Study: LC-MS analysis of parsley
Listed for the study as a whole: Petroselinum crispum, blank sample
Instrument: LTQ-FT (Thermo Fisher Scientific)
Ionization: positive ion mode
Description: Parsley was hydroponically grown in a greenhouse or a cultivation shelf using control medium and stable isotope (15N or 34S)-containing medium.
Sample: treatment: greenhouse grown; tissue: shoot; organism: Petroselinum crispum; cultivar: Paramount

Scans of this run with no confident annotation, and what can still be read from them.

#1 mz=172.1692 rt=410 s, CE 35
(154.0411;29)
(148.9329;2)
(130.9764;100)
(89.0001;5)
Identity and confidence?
Tentative composition C10H22NO+. Much of the strong signal is not assigned to this ion.

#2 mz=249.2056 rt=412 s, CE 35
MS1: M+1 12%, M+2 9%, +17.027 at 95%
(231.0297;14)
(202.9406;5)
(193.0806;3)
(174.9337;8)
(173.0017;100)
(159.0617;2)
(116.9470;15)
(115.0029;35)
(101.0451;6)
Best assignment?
Composition C13H29O4+; not identified further. This scan alone may not settle the call. Much of the strong signal is not assigned to this ion.

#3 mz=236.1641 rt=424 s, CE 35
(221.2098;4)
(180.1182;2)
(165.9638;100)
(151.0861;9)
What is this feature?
Tentative composition C14H22NO2+. This scan alone may not settle the call. Much of the strong signal is not assigned to this ion.

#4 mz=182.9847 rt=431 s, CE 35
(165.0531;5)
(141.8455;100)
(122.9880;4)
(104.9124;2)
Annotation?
Likely inorganic or metal-containing ion. (p = 0.65)

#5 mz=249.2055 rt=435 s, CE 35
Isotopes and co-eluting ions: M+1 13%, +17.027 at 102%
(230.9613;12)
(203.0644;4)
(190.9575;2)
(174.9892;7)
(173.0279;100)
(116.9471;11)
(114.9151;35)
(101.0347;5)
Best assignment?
Composition C13H29O4+; not identified further. This scan alone may not settle the call. Much of the strong signal is not assigned to this ion.

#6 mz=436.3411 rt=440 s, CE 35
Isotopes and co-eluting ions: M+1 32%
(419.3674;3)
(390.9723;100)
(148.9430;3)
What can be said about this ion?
Tentative composition C26H46NO4+. This scan alone may not settle the call. Much of the strong signal is not assigned to this ion.

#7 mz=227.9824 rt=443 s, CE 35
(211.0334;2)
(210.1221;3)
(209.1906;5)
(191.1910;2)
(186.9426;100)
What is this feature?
Candidate ion formulas, none certain: C6H8Cl2NO4+ (53% of fragment height). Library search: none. The spectrum may be mixed.

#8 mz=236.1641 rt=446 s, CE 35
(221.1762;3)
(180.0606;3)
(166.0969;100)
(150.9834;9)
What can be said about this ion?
Tentative composition C14H22NO2+. Much of the strong signal is not assigned to this ion.

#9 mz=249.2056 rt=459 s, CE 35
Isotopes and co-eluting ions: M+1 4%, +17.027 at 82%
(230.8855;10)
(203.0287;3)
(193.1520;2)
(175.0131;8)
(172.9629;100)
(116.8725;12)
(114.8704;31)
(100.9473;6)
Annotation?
Composition C13H29O4+; not identified further. This scan alone may not settle the call. Much of the strong signal is not assigned to this ion.

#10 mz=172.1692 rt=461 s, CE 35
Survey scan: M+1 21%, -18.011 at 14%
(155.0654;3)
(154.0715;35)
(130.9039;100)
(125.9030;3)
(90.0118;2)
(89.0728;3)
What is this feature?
Tentative composition C10H22NO+. This scan alone may not settle the call. Much of the strong signal is not assigned to this ion.

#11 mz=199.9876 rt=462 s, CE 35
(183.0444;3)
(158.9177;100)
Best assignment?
Likely inorganic or metal-containing ion. (p = 0.65)

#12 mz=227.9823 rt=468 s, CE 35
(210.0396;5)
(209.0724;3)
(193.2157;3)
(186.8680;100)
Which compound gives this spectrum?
Likely inorganic or metal-containing ion. This scan alone may not settle the call. (p = 0.78)

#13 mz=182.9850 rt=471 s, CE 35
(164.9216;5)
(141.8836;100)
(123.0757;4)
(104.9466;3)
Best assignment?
Likely inorganic or metal-containing ion. (p = 0.65) The spectrum may be mixed.

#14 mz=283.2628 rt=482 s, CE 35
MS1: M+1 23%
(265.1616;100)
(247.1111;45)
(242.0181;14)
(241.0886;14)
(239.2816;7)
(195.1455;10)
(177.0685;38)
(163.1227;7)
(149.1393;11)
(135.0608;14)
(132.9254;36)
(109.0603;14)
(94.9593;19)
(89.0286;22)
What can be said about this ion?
No formula scored well. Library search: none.

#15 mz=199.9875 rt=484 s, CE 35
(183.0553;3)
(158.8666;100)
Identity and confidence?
Likely inorganic or metal-containing ion. (p = 0.65) The spectrum may be mixed.

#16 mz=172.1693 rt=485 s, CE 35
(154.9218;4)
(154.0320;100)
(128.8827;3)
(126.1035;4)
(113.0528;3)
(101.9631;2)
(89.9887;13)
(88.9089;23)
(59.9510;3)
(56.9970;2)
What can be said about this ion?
Tentative composition C10H22NO+. Much of the strong signal is not assigned to this ion. The spectrum may be mixed.

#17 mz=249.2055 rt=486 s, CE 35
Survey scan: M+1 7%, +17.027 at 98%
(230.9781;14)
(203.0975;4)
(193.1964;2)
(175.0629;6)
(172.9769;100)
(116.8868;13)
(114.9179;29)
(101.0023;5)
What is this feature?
Composition C13H29O4+; not identified further. This scan alone may not settle the call. Much of the strong signal is not assigned to this ion.

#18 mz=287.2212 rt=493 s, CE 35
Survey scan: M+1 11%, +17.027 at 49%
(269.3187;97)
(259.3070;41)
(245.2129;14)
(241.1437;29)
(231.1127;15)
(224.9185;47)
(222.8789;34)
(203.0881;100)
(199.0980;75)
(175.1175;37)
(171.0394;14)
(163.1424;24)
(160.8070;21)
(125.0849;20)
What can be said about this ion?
No formula scored well. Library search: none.

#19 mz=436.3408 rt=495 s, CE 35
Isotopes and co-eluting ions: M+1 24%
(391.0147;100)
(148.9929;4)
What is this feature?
Tentative composition C26H46NO4+. This scan alone may not settle the call. Much of the strong signal is not assigned to this ion.

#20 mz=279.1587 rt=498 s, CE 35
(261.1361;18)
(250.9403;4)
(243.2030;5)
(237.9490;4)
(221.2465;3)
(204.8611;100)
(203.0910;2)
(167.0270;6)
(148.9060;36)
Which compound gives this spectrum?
Tentative composition C16H23O4+. This scan alone may not settle the call. Much of the strong signal is not assigned to this ion.

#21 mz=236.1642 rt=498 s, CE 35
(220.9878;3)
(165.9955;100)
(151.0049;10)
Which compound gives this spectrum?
Tentative composition C14H22NO2+. Much of the strong signal is not assigned to this ion.

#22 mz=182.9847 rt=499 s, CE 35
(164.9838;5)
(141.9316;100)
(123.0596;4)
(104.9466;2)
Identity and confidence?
Likely inorganic or metal-containing ion. (p = 0.65) The spectrum may be mixed.

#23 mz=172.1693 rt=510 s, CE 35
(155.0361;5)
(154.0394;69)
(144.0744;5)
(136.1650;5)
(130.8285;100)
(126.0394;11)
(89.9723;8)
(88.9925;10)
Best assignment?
Tentative composition C10H22NO+. This scan alone may not settle the call. Much of the strong signal is not assigned to this ion.

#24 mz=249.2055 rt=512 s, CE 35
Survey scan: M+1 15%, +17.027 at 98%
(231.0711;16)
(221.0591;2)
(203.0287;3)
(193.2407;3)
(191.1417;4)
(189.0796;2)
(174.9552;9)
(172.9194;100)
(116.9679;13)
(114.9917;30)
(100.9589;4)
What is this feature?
Composition C13H29O4+; not identified further. This scan alone may not settle the call. Much of the strong signal is not assigned to this ion.

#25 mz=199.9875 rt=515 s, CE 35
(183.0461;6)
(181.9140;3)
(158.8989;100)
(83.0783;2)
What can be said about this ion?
Likely inorganic or metal-containing ion. This scan alone may not settle the call. (p = 0.78)

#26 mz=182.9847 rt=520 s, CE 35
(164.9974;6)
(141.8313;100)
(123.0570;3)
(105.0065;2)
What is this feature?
Likely inorganic or metal-containing ion. (p = 0.65) The spectrum may be mixed.

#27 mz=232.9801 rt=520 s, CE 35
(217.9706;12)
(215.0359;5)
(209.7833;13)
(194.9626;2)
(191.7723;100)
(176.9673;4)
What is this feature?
Likely inorganic or metal-containing ion. This scan alone may not settle the call. (p = 0.78)

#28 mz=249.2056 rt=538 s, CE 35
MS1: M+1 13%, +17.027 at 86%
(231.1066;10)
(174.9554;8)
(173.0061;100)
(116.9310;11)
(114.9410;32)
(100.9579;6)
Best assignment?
Composition C13H29O4+; not identified further. This scan alone may not settle the call. Much of the strong signal is not assigned to this ion.

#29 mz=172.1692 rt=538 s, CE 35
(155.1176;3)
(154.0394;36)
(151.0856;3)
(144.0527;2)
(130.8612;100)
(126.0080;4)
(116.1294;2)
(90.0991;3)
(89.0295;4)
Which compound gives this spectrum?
Tentative composition C10H22NO+. Much of the strong signal is not assigned to this ion.
